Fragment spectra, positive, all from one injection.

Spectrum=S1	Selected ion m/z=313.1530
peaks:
263.1417 ... 29 | 239.0471 ... 28 | 233.0672 ... 37 | 227.1264 ... 24 | 205.0661 ... 33 | 191.0782 ... 24 | 180.0093 ... 25 | 176.0769 ... 30 | 170.0457 ... 27 | 161.1313 ... 28 |
149.0492 ... 25 | 131.0433 ... 25 | 128.0608 ... 27 | 125.0907 ... 26 | 121.0802 ... 174 | 120.0790 ... 999 (C8H10N+ (C10H11NO3 lost)) | 119.0695 ... 37 | 115.0842 ... 31 | 103.0538 ... 289 (C8H7+) | 95.0784 ... 28 |
91.0511 ... 25
//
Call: Likely Phe-Phe, NC(Cc1ccccc1)C(=O)NC(Cc1ccccc1)C(=O)O or a close isomer (C18H20N2O3, [M+H]+). Eluted at 3.6 min.
Ranked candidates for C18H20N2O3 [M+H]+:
  0.87 Phe-Phe, NC(Cc1ccccc1)C(=O)NC(Cc1ccccc1)C(=O)O
  0.13 other

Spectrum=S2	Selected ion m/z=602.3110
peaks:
471.2254 ... 236 | 359.1306 ... 283 | 358.1358 ... 833 (C13H20N5O7+) | 340.1306 ... 138 | 339.1673 ... 188 | 330.1375 ... 152 | 323.0952 ... 156 | 294.1428 ... 148 | 245.1067 ... 238 | 244.1313 ... 468 |
244.0914 ... 999 | 243.1137 ... 371 | 239.1502 ... 136 | 228.1350 ... 168 (C15H18NO+) | 227.0673 ... 142 | 226.0815 ... 356 | 216.0960 ... 657 | 215.1390 ... 225 | 201.1232 ... 172 | 200.1399 ... 607 (C14H18N+) |
199.0717 ... 194 | 171.0775 ... 164 (C12H11O+) | 136.0766 ... 155 | 129.0622 ... 142 | 120.0808 ... 260 (C8H10N+) | 115.0501 ... 154 (C4H7N2O2+) | 102.0538 ... 182 (C4H8NO2+) | 86.0951 ... 133 (C5H12N+)
//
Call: Likely formula C25H43N7O10 ([M+H]+, ion C25H44N7O10+). A better scan would help confirm this. Eluted at 3.4 min.

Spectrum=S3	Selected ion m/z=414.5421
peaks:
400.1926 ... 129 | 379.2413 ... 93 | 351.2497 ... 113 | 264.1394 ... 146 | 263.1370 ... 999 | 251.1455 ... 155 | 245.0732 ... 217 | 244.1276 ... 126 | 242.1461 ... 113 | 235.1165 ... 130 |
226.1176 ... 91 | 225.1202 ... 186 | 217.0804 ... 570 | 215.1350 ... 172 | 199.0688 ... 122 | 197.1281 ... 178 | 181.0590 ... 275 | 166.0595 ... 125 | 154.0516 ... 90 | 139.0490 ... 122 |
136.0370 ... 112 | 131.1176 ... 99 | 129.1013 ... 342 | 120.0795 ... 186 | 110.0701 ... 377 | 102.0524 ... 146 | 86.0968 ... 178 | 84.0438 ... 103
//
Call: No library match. Formula: undetermined. Low-mass fragments fit 102.0524 C4H8NO2+, 86.0968 C5H12N+. Commonly read as 86.0968 (leucine or isoleucine immonium), though other structures fit. Eluted at 3.6 min.

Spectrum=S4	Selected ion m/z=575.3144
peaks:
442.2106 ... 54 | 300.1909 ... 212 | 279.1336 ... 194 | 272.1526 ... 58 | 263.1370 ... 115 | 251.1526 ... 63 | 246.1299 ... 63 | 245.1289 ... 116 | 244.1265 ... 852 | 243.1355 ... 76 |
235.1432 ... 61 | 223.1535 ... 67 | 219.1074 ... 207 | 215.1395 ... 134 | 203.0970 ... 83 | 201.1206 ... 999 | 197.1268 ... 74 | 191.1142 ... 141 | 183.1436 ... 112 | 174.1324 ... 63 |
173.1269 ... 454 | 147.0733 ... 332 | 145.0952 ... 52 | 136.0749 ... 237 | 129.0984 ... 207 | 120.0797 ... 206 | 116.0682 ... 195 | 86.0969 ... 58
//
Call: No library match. Formula: undetermined. Low-mass fragments fit 147.0733 C5H11N2O3+, 116.0682 C5H10NO2+, 86.0969 C5H12N+. Eluted at 3.6 min.

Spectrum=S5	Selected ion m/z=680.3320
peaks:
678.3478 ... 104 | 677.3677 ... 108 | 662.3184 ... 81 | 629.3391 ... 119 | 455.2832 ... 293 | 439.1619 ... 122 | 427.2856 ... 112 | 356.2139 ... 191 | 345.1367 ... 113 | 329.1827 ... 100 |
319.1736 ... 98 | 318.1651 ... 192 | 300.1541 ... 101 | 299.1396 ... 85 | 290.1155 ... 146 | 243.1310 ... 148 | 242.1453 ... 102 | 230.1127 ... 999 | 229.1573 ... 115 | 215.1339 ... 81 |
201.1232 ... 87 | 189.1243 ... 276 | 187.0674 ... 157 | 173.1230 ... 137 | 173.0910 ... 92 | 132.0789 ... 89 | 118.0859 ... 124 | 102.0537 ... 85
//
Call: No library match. Candidate ion formulas, none certain: C37H50N3O7S+ 0.09. Low-mass fragments fit 118.0859 C5H12NO2+, 102.0537 C4H8NO2+. Eluted at 3.5 min.

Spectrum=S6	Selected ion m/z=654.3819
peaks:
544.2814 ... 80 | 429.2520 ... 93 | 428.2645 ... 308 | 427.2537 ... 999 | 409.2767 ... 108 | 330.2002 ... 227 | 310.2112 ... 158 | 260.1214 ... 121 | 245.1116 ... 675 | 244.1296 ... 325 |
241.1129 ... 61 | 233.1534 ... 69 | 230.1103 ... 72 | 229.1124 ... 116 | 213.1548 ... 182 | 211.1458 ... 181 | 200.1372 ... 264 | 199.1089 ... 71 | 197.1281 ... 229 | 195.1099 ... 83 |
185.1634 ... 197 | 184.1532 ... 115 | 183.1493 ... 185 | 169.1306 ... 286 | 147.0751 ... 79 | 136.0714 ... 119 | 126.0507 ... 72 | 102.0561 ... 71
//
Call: Tentative composition C31H53N6O9+. The selected precursor is its M+1 isotope peak. Eluted at 3.5 min.

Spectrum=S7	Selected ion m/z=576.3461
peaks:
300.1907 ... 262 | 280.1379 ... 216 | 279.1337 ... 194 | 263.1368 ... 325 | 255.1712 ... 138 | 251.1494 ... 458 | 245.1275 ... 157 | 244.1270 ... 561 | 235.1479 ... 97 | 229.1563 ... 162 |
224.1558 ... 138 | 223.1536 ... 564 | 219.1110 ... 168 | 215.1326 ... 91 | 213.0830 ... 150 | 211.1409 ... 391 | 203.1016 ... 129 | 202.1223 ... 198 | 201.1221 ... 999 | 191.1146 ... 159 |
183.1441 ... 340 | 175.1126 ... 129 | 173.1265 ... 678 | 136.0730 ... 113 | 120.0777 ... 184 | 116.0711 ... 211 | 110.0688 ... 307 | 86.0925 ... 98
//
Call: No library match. Formula: undetermined. Low-mass fragments fit 116.0711 C5H10NO2+. Eluted at 3.5 min.

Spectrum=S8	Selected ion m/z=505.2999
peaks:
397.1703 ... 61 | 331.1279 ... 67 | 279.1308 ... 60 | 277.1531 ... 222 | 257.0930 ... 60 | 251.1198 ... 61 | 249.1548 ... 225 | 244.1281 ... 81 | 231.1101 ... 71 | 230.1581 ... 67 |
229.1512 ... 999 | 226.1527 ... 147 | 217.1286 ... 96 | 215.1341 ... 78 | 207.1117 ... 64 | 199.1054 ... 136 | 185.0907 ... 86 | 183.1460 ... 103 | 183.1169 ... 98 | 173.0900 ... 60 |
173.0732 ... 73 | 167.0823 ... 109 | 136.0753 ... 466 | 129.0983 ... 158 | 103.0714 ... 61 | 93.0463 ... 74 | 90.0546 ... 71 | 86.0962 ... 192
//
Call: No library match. Formula: undetermined. Low-mass fragments fit 90.0546 C3H8NO2+, 86.0962 C5H12N+. Commonly read as 86.0962 (leucine or isoleucine immonium), though other structures fit. Eluted at 3.7 min.

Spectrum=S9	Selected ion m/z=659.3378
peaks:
560.2617 ... 28 | 544.2674 ... 21 | 489.2330 ... 115 | 392.1739 ... 41 | 316.1649 ... 34 | 269.1670 ... 24 | 268.1620 ... 129 | 247.1192 ... 48 | 246.1112 ... 110 (C14H16NO3+) | 245.1121 ... 999 |
245.0767 ... 21 | 244.1264 ... 31 | 229.1540 ... 38 | 227.1028 ... 29 | 218.1358 ... 23 | 217.1300 ... 158 (C13H17N2O+) | 215.1372 ... 28 | 199.1095 ... 40 (C14H15O+) | 183.1460 ... 33 | 181.0959 ... 36 |
173.0855 ... 26 | 171.1145 ... 39 | 171.0744 ... 20 | 147.0716 ... 22 | 143.1181 ... 44 (C7H15N2O+) | 136.0751 ... 22 | 120.0752 ... 50 (C3H10N3O2+) | 102.0535 ... 20
//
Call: Likely CC(NC(=O)C(N)C(C)C)C(=O)N1CCCC1C(=O)NC(Cc1ccccc1)C(=O)N1CCCC1C(=O)NC(CCC(=O)O)C(=O)O or a close isomer (C32H46N6O9, [M+H]+). Eluted at 3.5 min.
Ranked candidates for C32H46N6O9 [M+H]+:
  0.77 CC(NC(=O)C(N)C(C)C)C(=O)N1CCCC1C(=O)NC(Cc1ccccc1)C(=O)N1CCCC1C(=O)NC(CCC(=O)O)C(=O)O
  0.23 other

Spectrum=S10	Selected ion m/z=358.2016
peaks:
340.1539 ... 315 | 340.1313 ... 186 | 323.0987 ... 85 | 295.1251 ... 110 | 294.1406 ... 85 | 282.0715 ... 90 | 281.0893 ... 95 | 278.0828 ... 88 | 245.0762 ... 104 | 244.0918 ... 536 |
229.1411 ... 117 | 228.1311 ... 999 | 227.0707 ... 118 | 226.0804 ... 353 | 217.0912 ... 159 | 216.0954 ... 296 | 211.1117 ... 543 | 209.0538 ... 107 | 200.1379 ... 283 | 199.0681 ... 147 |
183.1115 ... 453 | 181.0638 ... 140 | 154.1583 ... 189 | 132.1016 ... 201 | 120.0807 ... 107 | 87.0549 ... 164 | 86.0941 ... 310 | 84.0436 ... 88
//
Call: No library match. Formula: undetermined. Low-mass fragments fit 154.1583 C10H20N+, 87.0549 C3H7N2O+, 86.0941 C5H12N+. Commonly read as 86.0941 (leucine or isoleucine immonium), though other structures fit. Eluted at 3.7 min.

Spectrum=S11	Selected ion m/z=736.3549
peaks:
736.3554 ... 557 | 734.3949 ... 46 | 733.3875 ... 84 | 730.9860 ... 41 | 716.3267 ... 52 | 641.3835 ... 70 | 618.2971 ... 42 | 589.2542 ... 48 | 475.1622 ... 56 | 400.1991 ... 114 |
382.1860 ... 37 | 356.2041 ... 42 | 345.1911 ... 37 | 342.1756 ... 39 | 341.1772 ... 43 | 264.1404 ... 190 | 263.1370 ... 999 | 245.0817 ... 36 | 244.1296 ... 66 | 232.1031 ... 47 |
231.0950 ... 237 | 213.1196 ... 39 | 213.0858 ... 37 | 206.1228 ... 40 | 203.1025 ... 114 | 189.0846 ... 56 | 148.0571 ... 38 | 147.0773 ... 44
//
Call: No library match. Formula: undetermined. Eluted at 3.6 min.

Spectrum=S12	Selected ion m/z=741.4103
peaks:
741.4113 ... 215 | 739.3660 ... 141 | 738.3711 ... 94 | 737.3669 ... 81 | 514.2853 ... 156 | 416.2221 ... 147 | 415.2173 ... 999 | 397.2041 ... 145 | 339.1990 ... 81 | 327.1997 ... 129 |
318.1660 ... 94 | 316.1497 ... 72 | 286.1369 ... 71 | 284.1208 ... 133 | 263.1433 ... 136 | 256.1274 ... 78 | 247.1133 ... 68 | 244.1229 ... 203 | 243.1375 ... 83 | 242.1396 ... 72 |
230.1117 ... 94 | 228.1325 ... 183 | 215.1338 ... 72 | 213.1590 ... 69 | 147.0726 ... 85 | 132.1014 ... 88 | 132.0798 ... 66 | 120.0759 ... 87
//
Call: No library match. Formula: undetermined. Eluted at 3.7 min.

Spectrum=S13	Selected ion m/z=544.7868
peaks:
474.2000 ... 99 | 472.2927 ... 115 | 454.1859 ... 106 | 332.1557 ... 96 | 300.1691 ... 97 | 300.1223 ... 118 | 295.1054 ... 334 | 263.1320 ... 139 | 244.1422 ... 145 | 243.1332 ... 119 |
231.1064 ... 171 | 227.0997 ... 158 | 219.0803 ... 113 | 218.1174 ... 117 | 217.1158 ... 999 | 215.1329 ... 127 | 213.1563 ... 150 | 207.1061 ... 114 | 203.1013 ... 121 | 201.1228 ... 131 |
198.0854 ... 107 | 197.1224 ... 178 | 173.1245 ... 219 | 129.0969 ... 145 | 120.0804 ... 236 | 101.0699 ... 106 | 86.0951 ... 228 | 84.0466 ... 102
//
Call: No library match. Formula: undetermined. Low-mass fragments fit 101.0699 C4H9N2O+, 86.0951 C5H12N+. Commonly read as 86.0951 (leucine or isoleucine immonium), though other structures fit. Eluted at 3.5 min.

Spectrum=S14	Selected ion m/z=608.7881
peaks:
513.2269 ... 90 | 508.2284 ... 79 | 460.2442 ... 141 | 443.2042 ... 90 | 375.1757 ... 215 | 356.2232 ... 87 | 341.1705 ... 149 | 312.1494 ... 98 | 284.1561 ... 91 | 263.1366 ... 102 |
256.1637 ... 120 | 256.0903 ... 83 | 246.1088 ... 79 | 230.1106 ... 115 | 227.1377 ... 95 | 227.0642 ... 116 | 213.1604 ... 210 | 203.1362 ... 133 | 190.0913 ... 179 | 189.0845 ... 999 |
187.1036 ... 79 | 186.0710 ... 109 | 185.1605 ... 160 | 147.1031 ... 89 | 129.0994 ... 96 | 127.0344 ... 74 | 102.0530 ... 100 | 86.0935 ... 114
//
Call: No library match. Formula: undetermined. Low-mass fragments fit 102.0530 C4H8NO2+. Eluted at 3.5 min.

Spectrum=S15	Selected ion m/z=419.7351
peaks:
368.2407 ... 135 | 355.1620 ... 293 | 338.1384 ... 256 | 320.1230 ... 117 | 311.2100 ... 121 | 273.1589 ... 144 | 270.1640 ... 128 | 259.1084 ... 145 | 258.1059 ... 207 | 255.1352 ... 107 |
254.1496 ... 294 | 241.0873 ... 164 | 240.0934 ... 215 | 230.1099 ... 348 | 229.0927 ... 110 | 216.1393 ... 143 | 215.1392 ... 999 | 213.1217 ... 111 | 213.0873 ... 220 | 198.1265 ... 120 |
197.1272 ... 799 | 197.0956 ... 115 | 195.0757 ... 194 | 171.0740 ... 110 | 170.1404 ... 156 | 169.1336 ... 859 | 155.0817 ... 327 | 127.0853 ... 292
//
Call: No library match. Formula: undetermined. Low-mass fragments fit 169.1336 C9H17N2O+. Eluted at 3.6 min.

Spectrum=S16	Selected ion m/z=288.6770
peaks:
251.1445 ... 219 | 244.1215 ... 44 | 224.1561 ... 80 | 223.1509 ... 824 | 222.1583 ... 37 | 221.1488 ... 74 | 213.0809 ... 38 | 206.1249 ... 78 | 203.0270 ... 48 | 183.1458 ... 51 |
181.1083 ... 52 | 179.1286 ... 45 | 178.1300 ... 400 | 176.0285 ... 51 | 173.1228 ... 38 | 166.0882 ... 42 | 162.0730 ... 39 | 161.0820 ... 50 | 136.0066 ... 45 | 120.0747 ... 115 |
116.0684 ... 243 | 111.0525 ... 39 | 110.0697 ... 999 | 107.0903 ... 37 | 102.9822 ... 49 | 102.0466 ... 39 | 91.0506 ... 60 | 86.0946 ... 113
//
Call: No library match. Formula: undetermined. Low-mass fragments fit 86.0946 C5H12N+. Eluted at 3.5 min.

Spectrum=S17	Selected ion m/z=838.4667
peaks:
838.4650 ... 999 (C38H64N9O12+ (precursor)) | 820.4597 ... 185 | 624.3381 ... 368 | 607.3116 ... 125 | 606.3245 ... 100 | 582.3739 ... 175 | 581.3720 ... 663 | 568.3199 ... 154 | 567.3147 ... 639 | 550.2883 ... 143 |
455.2458 ... 87 | 454.2252 ... 224 | 438.1999 ... 105 | 437.2007 ... 405 | 409.1971 ... 121 | 386.2414 ... 99 | 385.2448 ... 138 | 367.2347 ... 192 | 355.1605 ... 146 | 310.2191 ... 193 |
272.1610 ... 196 | 258.1074 ... 303 | 230.1122 ... 108 | 218.1244 ... 97 | 215.1404 ... 184 (C15H19O+) | 213.1197 ... 88 | 197.1257 ... 373 | 155.0868 ... 116
//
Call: Tentative composition C38H64N9O12+. A better scan would help confirm this. Eluted at 3.6 min.
Ranked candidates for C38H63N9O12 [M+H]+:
  0.19 CC(C)CC(NC(=O)C(NC(=O)C1CCCN1C(=O)C(CCC(=O)O)NC(=O)C(N)CCC(N)=O)C(C)C)C(=O)NCC(=O)N1CCCC1C(=O)NC(C(=O)O)C(C)C
  0.81 other

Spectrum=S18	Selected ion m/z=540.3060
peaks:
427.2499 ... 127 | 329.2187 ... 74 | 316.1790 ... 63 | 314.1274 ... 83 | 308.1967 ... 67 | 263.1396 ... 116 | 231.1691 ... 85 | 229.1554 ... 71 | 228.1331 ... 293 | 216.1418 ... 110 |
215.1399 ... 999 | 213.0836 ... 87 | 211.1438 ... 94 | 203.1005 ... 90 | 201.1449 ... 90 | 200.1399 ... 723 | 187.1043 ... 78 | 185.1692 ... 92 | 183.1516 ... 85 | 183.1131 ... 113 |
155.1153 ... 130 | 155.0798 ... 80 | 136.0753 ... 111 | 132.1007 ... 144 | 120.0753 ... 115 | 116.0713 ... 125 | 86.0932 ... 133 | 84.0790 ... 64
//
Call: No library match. Formula: undetermined. Low-mass fragments fit 116.0713 C5H10NO2+, 84.0790 C5H10N+. Eluted at 3.7 min.

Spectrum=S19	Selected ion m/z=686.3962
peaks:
686.3915 ... 999 (C33H52N9O7+ (precursor)) | 683.3070 ... 64 | 669.3666 ... 163 (C33H49N8O7+ (NH3 lost)) | 574.3148 ... 62 | 573.3156 ... 117 | 414.2235 ... 62 | 413.2284 ... 87 | 371.1887 ... 81 | 311.1646 ... 69 | 284.1346 ... 68 |
263.1332 ... 69 | 245.1288 ... 75 | 244.1277 ... 131 | 243.1273 ... 81 | 229.1529 ... 159 (C11H21N2O3+) | 218.1177 ... 84 | 217.1149 ... 237 | 215.1356 ... 67 | 213.1575 ... 67 (C11H21N2O2+) | 213.0828 ... 82 |
212.1050 ... 64 (C14H14NO+) | 173.1288 ... 71 (C13H17+) | 171.1119 ... 82 (C8H15N2O2+) | 170.0566 ... 70 | 157.1061 ... 74 (C6H13N4O+) | 155.0800 ... 136 (C7H11N2O2+) | 147.0784 ... 110 (C10H11O+) | 86.0939 ... 110 (C5H12N+)
//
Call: Tentative composition C33H52N9O7+. The call may need more than this one scan. Eluted at 3.7 min.
Ranked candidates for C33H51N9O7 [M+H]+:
  0.25 CCC(C)C(NC(=O)C1CCCN1C(=O)C(Cc1ccccc1)NC(=O)C1CCCN1C(=O)CNC(=O)C(N)CCCNC(=N)N)C(=O)O
  0.75 other

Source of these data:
Organism: Mus musculus
MS platform: maXis
Preparation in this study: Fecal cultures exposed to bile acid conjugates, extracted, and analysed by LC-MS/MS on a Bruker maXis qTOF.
Method: LC-MS maXis
Material: fecal culture
Treatment: Leu-conjugated bile acid
Dose: 50 uM
Title: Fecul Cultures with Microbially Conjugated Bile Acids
Keywords: Bile acid
